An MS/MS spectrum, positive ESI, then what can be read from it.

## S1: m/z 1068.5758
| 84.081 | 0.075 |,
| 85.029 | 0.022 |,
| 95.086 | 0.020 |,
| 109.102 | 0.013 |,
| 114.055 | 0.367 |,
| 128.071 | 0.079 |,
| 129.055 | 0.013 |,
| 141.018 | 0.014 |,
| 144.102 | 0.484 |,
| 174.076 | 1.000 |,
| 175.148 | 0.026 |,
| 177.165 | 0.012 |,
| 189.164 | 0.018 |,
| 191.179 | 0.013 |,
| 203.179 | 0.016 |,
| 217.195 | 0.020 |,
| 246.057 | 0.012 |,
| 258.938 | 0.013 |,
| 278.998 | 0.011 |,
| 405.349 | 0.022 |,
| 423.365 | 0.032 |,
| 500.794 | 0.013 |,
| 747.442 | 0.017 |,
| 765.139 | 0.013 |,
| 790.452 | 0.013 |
Tentative composition C54H86NO20+. This ion alone may not settle the call. Eluted at 5.5 min.

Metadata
Sample origin: Lathyrus sativus
MS platform: Orbitrap Fusion
Setting: botanical garden, adult live plants
Dataset: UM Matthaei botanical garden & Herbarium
